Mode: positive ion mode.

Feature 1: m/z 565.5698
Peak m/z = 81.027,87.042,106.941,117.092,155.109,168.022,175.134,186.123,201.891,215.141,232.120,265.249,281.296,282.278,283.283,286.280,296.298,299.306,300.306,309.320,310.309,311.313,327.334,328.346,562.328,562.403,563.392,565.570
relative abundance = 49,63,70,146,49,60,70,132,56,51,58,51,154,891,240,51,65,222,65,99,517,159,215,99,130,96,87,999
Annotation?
Formula candidates: C36H73N2O2+, score 0.12. By mass alone: 117.092 C6H13O2+. Eluted at 8.8 min.

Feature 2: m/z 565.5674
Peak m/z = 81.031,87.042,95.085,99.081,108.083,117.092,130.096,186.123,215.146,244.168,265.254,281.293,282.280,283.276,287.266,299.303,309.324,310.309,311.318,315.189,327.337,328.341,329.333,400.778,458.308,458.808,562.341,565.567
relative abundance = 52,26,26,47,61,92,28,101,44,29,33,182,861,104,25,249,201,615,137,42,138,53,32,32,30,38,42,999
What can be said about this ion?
C36H73N2O2+; most likely C36H72N2O2 as [M+H]+. No structure assigned. This scan alone may not settle the call. Confidence 0.74. Eluted at 8.8 min.
Possible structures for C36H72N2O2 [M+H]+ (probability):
  N-[2-(hexadecanoylamino)ethyl]octadecanamide, CCCCCCCCCCCCCCCCCC(=O)NCCNC(=O)CCCCCCCCCCCCCCC 15%
  N-[4-(hexadecanoylamino)butyl]hexadecanamide, CCCCCCCCCCCCCCCC(=O)NCCCCNC(=O)CCCCCCCCCCCCCCC 6%
  not listed 79%
Peak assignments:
  99.081 C6H11O+
  282.280 C18H36NO+
  309.324 C20H41N2+
  310.309 C20H40NO+
  327.337 C20H43N2O+
  565.567 precursor

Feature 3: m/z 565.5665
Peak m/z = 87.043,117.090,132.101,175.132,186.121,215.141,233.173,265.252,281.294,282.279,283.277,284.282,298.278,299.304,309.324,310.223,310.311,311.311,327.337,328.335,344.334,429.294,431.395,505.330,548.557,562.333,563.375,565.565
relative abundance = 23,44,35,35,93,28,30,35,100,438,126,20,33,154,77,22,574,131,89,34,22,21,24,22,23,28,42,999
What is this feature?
Likely N-[2-(hexadecanoylamino)ethyl]octadecanamide, CCCCCCCCCCCCCCCCCC(=O)NCCNC(=O)CCCCCCCCCCCCCCC or a close isomer (C36H72N2O2, [M+H]+). Confidence 0.71. Eluted at 8.8 min.
Possible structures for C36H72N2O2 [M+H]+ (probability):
  N-[2-(hexadecanoylamino)ethyl]octadecanamide, CCCCCCCCCCCCCCCCCC(=O)NCCNC(=O)CCCCCCCCCCCCCCC 71%
  not listed 29%
Peak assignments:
  87.043 C4H7O2+
  117.090 C6H13O2+
  132.101 C6H14NO2+
  265.252 C18H33O+
  281.294 C18H37N2+
  282.279 C18H36NO+
  299.304 C18H39N2O+
  309.324 C20H41N2+
  310.311 C20H40NO+
  327.337 C20H43N2O+
  565.565 precursor

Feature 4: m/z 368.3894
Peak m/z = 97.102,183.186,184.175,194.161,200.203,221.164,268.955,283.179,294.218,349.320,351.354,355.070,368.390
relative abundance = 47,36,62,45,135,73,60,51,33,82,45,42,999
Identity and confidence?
Best ion formula, uncertain: C24H50NO+. This scan alone may not settle the call. Eluted at 8.8 min.

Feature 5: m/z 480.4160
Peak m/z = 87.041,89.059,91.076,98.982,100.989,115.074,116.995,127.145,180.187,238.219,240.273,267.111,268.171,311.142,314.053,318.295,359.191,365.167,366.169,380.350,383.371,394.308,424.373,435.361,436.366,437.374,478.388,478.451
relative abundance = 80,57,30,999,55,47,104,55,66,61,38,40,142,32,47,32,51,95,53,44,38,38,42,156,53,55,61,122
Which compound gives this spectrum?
Best ion formula, uncertain: C26H59NO4P+. This scan alone may not settle the call. Some main peaks are unassigned, so the spectrum may be mixed. Eluted at 8.8 min.

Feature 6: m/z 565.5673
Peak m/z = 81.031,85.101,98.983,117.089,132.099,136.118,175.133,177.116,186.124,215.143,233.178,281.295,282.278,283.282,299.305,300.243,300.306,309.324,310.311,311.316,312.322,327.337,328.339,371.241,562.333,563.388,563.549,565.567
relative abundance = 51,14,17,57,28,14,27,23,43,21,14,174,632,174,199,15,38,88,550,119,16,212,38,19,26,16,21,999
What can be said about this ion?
Likely N-[2-(hexadecanoylamino)ethyl]octadecanamide, CCCCCCCCCCCCCCCCCC(=O)NCCNC(=O)CCCCCCCCCCCCCCC or a close isomer (C36H72N2O2, [M+H]+). Confidence 0.72. Eluted at 8.8 min.
Possible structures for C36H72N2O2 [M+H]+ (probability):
  N-[2-(hexadecanoylamino)ethyl]octadecanamide, CCCCCCCCCCCCCCCCCC(=O)NCCNC(=O)CCCCCCCCCCCCCCC 72%
  not listed 28%
Peak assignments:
  281.295 C18H37N2+
  282.278 C18H36NO+
  299.305 C18H39N2O+
  310.311 C20H40NO+
  327.337 C20H43N2O+
  565.567 precursor

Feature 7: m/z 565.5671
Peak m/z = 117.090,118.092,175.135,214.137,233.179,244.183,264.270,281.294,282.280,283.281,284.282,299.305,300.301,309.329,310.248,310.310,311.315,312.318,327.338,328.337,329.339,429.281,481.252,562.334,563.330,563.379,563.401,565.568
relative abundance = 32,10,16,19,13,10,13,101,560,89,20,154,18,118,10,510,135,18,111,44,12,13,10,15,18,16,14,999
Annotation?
Likely N-[2-(hexadecanoylamino)ethyl]octadecanamide, CCCCCCCCCCCCCCCCCC(=O)NCCNC(=O)CCCCCCCCCCCCCCC or a close isomer (C36H72N2O2, [M+H]+). Confidence 0.72. Eluted at 8.9 min.
Possible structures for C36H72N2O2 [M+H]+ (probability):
  N-[2-(hexadecanoylamino)ethyl]octadecanamide, CCCCCCCCCCCCCCCCCC(=O)NCCNC(=O)CCCCCCCCCCCCCCC 72%
  not listed 28%
Peak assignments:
  117.090 C6H13O2+
  281.294 C18H37N2+
  282.280 C18H36NO+
  299.305 C18H39N2O+
  310.310 C20H40NO+
  327.338 C20H43N2O+
  565.568 precursor

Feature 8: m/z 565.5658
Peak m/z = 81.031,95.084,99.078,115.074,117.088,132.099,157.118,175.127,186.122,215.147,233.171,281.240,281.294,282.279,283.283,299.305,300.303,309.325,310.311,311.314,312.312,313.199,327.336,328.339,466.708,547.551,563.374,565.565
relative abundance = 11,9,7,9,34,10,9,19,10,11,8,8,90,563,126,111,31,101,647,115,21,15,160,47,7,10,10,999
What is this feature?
Likely N-[2-(hexadecanoylamino)ethyl]octadecanamide, CCCCCCCCCCCCCCCCCC(=O)NCCNC(=O)CCCCCCCCCCCCCCC or a close isomer (C36H72N2O2, [M+H]+). Likely class: Fatty Acyls. Confidence 0.73. Eluted at 8.9 min.
Possible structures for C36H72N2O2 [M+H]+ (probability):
  N-[2-(hexadecanoylamino)ethyl]octadecanamide, CCCCCCCCCCCCCCCCCC(=O)NCCNC(=O)CCCCCCCCCCCCCCC 73%
  not listed 27%
Peak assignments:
  281.294 C18H37N2+
  282.279 C18H36NO+
  299.305 C18H39N2O+
  309.325 C20H41N2+
  310.311 C20H40NO+
  327.336 C20H43N2O+
  565.565 precursor

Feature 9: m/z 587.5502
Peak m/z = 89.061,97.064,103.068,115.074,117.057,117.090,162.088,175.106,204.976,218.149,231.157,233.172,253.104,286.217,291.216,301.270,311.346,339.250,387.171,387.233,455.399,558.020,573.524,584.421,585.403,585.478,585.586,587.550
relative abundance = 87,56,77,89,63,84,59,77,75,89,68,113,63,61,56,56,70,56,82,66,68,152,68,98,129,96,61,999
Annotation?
Best ion formula, uncertain: C36H72N2NaO2+. Another ion of the same compound would help confirm this. Eluted at 8.9 min.

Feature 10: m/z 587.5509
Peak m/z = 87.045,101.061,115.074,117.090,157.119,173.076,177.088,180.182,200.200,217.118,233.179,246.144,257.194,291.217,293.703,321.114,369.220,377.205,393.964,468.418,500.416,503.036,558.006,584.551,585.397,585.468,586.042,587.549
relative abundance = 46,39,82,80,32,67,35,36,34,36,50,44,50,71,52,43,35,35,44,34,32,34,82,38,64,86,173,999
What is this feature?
Best ion formula, uncertain: C36H72N2NaO2+. Another ion of the same compound would help confirm this. Eluted at 8.9 min.

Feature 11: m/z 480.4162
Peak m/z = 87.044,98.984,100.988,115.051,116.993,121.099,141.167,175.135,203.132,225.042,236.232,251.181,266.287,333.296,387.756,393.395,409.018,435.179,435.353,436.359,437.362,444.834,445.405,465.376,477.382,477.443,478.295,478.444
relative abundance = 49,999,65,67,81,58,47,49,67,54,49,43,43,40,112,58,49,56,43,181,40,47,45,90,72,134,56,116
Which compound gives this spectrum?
C26H59NO4P+; most likely C26H55O4P as [M+NH4]+. No structure assigned. Likely class: Organic phosphoric acids and derivatives. This scan alone may not settle the call. Confidence 0.74. Eluted at 8.9 min.
Possible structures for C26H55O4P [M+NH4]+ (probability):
  didodecyl ethyl phosphate, CCCCCCCCCCCCOP(=O)(OCC)OCCCCCCCCCCCC 26%
  not listed 74%
Peak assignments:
  98.984 H4O4P+

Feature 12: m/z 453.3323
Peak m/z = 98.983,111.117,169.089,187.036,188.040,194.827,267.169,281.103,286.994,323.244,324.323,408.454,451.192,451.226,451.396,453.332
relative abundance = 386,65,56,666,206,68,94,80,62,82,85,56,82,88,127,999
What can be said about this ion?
Best ion formula, uncertain: C28H46NaO3+. Another ion of the same compound would help confirm this. Confidence 0.66. Eluted at 9.1 min.
Peak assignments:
  111.117 C8H15+
  187.036 C9H8NaO3+
  453.332 precursor

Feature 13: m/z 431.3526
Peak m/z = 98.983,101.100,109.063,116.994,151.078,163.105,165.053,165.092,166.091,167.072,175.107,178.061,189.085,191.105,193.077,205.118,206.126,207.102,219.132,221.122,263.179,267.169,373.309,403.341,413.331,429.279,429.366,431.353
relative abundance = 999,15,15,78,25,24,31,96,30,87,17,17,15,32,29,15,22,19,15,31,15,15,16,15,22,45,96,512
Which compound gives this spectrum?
Best ion formula, uncertain: C28H47O3+. This scan alone may not settle the call. Some main peaks are unassigned, so the spectrum may be mixed. Eluted at 9.1 min.

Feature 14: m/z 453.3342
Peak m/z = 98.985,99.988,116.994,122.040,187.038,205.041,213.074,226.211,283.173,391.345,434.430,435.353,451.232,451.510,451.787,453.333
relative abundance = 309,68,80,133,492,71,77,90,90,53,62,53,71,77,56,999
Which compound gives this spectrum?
Best ion formula, uncertain: C30H45O3+. This scan alone may not settle the call. Eluted at 9.1 min.

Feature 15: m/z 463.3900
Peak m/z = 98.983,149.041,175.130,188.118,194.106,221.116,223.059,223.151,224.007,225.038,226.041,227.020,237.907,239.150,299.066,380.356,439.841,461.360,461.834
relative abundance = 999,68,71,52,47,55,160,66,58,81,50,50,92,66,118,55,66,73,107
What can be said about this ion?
Best ion formula, uncertain: C26H56O4P+. Another ion of the same compound would help confirm this. Eluted at 9.1 min.

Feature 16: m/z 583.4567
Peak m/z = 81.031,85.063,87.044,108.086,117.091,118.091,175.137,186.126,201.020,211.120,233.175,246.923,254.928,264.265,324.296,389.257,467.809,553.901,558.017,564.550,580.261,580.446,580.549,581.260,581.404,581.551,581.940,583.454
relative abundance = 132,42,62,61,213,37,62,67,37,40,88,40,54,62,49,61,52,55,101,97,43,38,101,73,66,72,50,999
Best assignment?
By mass alone: 117.091 C6H13O2+, 87.044 C4H7O2+. Eluted at 9.1 min.

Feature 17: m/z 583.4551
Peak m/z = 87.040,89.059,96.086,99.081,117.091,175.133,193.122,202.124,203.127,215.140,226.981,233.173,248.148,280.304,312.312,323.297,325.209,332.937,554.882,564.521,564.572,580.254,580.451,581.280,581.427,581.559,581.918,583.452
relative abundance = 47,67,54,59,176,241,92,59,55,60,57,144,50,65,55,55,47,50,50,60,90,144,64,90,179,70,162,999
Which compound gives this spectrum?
By mass alone: 117.091 C6H13O2+, 99.081 C6H11O+, 89.059 C4H9O2+. Often a marker: 89.059 (polyethylene glycol unit); isomers are possible. Eluted at 9.2 min.

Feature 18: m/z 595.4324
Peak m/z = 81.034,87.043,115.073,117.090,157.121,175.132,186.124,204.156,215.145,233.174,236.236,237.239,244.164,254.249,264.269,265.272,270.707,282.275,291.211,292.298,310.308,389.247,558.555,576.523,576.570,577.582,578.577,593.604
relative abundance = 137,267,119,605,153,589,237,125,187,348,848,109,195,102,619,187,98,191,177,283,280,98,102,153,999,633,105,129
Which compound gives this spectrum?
By mass alone: 87.043 C4H7O2+, 81.034 C5H5O+. Eluted at 9.2 min.

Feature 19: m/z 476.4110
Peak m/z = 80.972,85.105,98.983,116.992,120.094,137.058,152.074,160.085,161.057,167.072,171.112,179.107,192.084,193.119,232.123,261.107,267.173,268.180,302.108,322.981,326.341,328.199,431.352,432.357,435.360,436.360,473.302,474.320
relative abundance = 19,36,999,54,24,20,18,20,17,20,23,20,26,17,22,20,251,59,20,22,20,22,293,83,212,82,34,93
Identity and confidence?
Best ion formula, uncertain: C30H54NO3+. This scan alone may not settle the call. Some main peaks are unassigned, so the spectrum may be mixed. Eluted at 9.2 min.

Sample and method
Organism or sample type: Homo sapiens
Acquired on: maXis impact HD
Sample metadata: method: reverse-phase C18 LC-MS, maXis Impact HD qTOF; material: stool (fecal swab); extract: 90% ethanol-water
Data set: American Gut Phase 1 - Metabolomics
